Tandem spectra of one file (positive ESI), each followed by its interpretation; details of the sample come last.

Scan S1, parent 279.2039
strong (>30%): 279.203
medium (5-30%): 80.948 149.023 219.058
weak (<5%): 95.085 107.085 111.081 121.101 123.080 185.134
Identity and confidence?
Ion formula C14H28N2NaO2+; adduct and structure open. This ion alone may not settle the call. Retention time: 3.3 min.

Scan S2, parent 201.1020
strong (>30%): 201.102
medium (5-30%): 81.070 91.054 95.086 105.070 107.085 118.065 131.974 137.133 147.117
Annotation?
Ion formula C12H13N2O+; adduct and structure open. Retention time: 3.3 min.

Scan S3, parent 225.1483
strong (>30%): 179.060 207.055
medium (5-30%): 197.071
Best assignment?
Ion formula C13H21O3+; adduct and structure open. A better scan would help confirm this. Retention time: 3.3 min.

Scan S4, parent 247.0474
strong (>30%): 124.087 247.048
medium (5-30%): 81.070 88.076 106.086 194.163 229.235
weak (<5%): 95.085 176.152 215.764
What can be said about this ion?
Ion formula C13H8N2NaO2+; adduct and structure open. This ion alone may not settle the call. Retention time: 3.4 min.

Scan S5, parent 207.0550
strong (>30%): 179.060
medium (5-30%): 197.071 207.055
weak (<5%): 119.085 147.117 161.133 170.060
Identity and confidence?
[M+H-H2O]+ of C13H8N2O2, probably phenazine-1-carboxylic acid, O=C(O)c1cccc2nc3ccccc3nc12. Estimated probability 0.88. Retention time: 3.4 min.
Candidates for C13H8N2O2 [M+H-H2O]+, with the chance of each: phenazine-1-carboxylic acid, O=C(O)c1cccc2nc3ccccc3nc12, p=0.88; something else, p=0.12
Assigned peaks: 179.060 C12H7N2+ (CO lost); 207.055 precursor

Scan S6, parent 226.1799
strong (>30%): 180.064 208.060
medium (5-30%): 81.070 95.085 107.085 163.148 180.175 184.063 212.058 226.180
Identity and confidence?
Tentative composition C13H24NO2+. Retention time: 3.4 min.

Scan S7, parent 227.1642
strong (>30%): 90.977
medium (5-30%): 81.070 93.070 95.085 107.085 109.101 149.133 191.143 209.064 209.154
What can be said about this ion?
Likely formula C13H22O3 ([M+H]+, ion C13H23O3+). Estimated probability 0.84. Retention time: 3.5 min.
Assigned peaks: 81.070 C6H9+; 93.070 C7H9+; 95.085 C7H11+; 107.085 C8H11+; 109.101 C8H13+; 149.133 C11H17+ (C2H6O3 lost); 191.143 C13H19O+ (2 H2O lost); 209.154 C13H21O2+ (H2O lost)

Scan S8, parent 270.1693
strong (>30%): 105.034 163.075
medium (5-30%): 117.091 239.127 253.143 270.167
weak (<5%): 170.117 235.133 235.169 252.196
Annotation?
Likely formula C14H20O4 ([M+NH4]+, ion C14H24NO4+). Much of the strong signal is not assigned to this ion. Retention time: 3.5 min.

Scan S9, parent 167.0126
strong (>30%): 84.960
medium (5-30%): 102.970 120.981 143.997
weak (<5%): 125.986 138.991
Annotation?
Likely inorganic or metal-containing ion. Estimated probability 0.80. Retention time: 3.5 min.

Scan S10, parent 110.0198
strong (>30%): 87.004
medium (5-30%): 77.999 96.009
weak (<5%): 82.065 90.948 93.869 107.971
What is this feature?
Reads as magnesium adduct ion (MgC2H4N3O+). A better scan would help confirm this. Estimated probability 0.90. Retention time: 3.5 min.

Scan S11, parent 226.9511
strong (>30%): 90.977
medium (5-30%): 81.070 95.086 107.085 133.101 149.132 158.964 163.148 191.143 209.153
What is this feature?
Reads as salt cluster ion (C3HO4F3Na3+). Estimated probability 0.97. Retention time: 3.5 min.

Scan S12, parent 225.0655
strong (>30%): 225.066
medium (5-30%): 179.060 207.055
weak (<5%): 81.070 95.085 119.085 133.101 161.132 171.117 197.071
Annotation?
[M+H]+ of C13H8N2O2, probably phenazine-1-carboxylic acid, O=C(O)c1cccc2nc3ccccc3nc12. Likely class: Diazanaphthalenes. Estimated probability 0.88. Retention time: 3.5 min.
Candidates for C13H8N2O2 [M+H]+, with the chance of each: phenazine-1-carboxylic acid, O=C(O)c1cccc2nc3ccccc3nc12, p=0.88; something else, p=0.12
Assigned peaks: 179.060 C12H7N2+ (CH2O2 lost); 197.071 C12H9N2O+ (CO lost); 207.055 C13H7N2O+ (H2O lost); 225.066 precursor

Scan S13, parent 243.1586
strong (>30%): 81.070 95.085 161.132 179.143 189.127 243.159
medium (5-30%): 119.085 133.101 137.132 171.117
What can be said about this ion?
A weak lead: FA 13:2;O2, C13H22O4, [M+H]+. Estimated probability 0.51. Retention time: 3.6 min.
Assigned peaks: 81.070 C6H9+; 95.085 C7H11+; 119.085 C9H11+; 133.101 C10H13+; 137.132 C10H17+; 161.132 C12H17+ (CH6O4 lost); 171.117 C13H15+ (H8O4 lost); 179.143 C12H19O+ (CH2O2 + H2O lost); 189.127 C13H17O+ (3 H2O lost); 243.159 precursor

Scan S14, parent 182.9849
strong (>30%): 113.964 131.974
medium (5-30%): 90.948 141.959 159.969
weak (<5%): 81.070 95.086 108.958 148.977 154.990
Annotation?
Likely inorganic or metal-containing ion. Estimated probability 0.80. Retention time: 3.6 min.

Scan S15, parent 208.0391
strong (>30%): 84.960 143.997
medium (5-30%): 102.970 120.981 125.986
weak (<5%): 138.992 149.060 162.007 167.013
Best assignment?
Reads as calcium adduct ion (CaC7H10N3O2+). Estimated probability 0.80. Retention time: 3.6 min.

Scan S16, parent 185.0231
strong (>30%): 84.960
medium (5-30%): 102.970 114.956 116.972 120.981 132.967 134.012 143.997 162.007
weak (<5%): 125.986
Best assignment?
Reads as calcium adduct ion (CaC5H9N2O3+). Estimated probability 0.93. Retention time: 3.6 min.

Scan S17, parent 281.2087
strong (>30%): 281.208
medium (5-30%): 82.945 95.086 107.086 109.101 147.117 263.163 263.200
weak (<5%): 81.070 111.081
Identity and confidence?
Low-mass fragments fit 81.070 C6H9+. Retention time: 3.6 min.

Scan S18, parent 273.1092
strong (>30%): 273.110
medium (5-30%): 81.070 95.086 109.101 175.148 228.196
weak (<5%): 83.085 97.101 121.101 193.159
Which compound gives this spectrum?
Tentative composition C14H18NaO4+. A better scan would help confirm this. Estimated probability 0.79. Retention time: 3.7 min.
Assigned peaks: 81.070 C6H9+; 83.085 C6H11+; 95.086 C7H11+; 97.101 C7H13+; 109.101 C8H13+; 121.101 C9H13+; 273.110 precursor

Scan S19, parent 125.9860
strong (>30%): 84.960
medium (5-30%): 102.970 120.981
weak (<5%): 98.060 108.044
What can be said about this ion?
Reads as calcium adduct ion (CaC3H4NO2+). Estimated probability 0.65. Retention time: 3.7 min.

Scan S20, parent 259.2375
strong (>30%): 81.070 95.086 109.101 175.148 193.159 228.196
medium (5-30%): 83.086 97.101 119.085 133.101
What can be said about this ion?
Tentative composition C14H31N2O2+. This ion alone may not settle the call. Estimated probability 0.60. Retention time: 3.7 min.
Assigned peaks: 81.070 C6H9+; 83.086 C6H11+; 95.086 C7H11+; 97.101 C7H13+; 109.101 C8H13+; 119.085 C9H11+; 133.101 C10H13+; 228.196 C13H26NO2+ (CH5N lost)

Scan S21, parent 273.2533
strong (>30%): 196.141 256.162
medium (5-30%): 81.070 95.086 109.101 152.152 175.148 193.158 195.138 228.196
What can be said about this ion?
Losses from the precursor: C2H7N to 228.196. Low-mass fragments fit 109.101 C8H13+, 81.070 C6H9+. Retention time: 3.8 min.

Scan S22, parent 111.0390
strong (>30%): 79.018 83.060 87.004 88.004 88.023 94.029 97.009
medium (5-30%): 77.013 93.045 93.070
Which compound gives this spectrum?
No confident match or formula. Retention time: 3.9 min.

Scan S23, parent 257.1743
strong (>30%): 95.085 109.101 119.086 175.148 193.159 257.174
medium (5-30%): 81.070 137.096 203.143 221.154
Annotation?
A weak lead: FA 14:2;O2, C14H24O4, [M+H]+. Estimated probability 0.66. Retention time: 3.9 min.
Assigned peaks: 81.070 C6H9+; 95.085 C7H11+; 109.101 C8H13+; 119.086 C9H11+; 137.096 C9H13O+; 175.148 C13H19+ (CH6O4 lost); 193.159 C13H21O+ (CH2O2 + H2O lost); 203.143 C14H19O+ (3 H2O lost); 221.154 C14H21O2+ (2 H2O lost); 257.174 precursor

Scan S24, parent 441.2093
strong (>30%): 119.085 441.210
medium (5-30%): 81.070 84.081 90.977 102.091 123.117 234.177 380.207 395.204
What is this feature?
Losses from the precursor: CH2O2 to 395.204. Low-mass fragments fit 123.117 C9H15+, 119.085 C9H11+, 102.091 C5H12NO+, 84.081 C5H10N+, 81.070 C6H9+. Retention time: 3.9 min.

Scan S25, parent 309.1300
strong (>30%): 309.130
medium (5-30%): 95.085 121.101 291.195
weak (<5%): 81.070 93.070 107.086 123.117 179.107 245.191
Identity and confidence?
Likely formula C14H22O6 ([M+Na]+, ion C14H22NaO6+). This ion alone may not settle the call. Estimated probability 0.73. Retention time: 4.0 min.
Assigned peaks: 81.070 C6H9+; 93.070 C7H9+; 95.085 C7H11+; 107.086 C8H11+; 121.101 C9H13+; 123.117 C9H15+; 179.107 C11H15O2+; 309.130 precursor

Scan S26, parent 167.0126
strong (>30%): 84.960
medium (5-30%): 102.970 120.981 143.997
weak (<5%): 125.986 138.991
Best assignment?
Likely inorganic or metal-containing ion. Estimated probability 0.80. Retention time: 4.0 min.

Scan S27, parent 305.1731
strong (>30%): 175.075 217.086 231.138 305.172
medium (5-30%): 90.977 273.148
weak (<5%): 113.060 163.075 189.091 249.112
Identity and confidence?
Tentative composition C18H25O4+. Estimated probability 0.51. Retention time: 4.0 min.
Assigned peaks: 175.075 C11H11O2+; 217.086 C13H13O3+ (C5H12O lost); 231.138 C15H19O2+ (C3H6O2 lost); 249.112 C14H17O4+ (C4H8 lost); 273.148 C17H21O3+ (CH4O lost); 305.172 precursor

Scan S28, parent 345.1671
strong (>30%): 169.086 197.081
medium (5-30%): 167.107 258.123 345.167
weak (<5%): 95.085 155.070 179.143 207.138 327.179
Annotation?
Formula candidates: C18H26NaO5+ 0.21. Retention time: 4.0 min.

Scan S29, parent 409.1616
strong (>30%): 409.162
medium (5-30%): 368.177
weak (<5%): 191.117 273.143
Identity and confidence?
Ion formula C22H26NaO6+; adduct and structure open. This ion alone may not settle the call. Retention time: 4.1 min.

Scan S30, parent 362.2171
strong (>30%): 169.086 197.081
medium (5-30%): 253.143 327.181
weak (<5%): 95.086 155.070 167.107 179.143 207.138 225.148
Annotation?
Likely formula C17H28O7 ([M+NH4]+, ion C17H32NO7+). Estimated probability 0.83. Retention time: 4.1 min.
Assigned peaks: 167.107 C10H15O2+; 169.086 C9H13O3+; 197.081 C10H13O4+; 253.143 C14H21O4+; 327.181 C17H27O6+ (H2O + NH3 lost)

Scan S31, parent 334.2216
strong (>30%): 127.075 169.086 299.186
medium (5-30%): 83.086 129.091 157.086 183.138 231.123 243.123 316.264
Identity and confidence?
Tentative composition C16H32NO6+. A better scan would help confirm this. Estimated probability 0.76. Retention time: 4.1 min.
Candidates for C16H28O6 [M+NH4]+, with the chance of each: 2,3,10,11-tetrahydropyrenophorol, CC1CCC(O)CCC(=O)OC(C)CCC(O)CCC(=O)O1, p=0.10; something else, p=0.90
Assigned peaks: 83.086 C6H11+; 127.075 C7H11O2+; 129.091 C7H13O2+; 157.086 C8H13O3+; 169.086 C9H13O3+; 183.138 C11H19O2+; 231.123 C11H19O5+; 299.186 C16H27O5+ (H2O + NH3 lost)

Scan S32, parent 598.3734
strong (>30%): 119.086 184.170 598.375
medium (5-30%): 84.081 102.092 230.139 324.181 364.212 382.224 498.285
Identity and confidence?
Formula candidates: C35H52NO7+ 0.70. Assuming C35H52NO7+: peaks explained: 498.285 C29H40NO6+, 382.224 C20H32NO6+, 364.212 C20H30NO5+, 324.181 C17H26NO5+, 230.139 C11H20NO4+, 184.170 C11H22NO+, 119.086 C9H11+, 102.092 C5H12NO+, 84.081 C5H10N+. Retention time: 4.2 min.

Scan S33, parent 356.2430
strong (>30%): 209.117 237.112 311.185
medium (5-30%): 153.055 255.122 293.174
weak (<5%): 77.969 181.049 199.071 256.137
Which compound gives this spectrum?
Likely formula C19H30O5 ([M+NH4]+, ion C19H34NO5+). Estimated probability 0.87. Retention time: 4.2 min.
Assigned peaks: 153.055 C8H9O3+; 181.049 C9H9O4+; 209.117 C12H17O3+; 255.122 C13H19O5+; 293.174 C17H25O4+ (C2H9NO lost); 311.185 C17H27O5+ (C2H7N lost)

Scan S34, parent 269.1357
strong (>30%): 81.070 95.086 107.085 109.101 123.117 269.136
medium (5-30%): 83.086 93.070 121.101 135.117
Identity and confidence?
Tentative composition C12H22NaO5+. Estimated probability 0.56. Retention time: 4.2 min.
Assigned peaks: 81.070 C6H9+; 83.086 C6H11+; 93.070 C7H9+; 95.086 C7H11+; 107.085 C8H11+; 109.101 C8H13+; 121.101 C9H13+; 123.117 C9H15+; 135.117 C10H15+; 269.136 precursor

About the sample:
Organism or sample type: Homo sapiens
Instrument: Q Exactive
Study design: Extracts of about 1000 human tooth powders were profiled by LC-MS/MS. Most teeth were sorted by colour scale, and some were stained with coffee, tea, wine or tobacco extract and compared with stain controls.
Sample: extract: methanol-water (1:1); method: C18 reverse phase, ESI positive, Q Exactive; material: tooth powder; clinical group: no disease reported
Dataset: phase2 1000 teeth
Tags: Teeth, Stains
MassIVE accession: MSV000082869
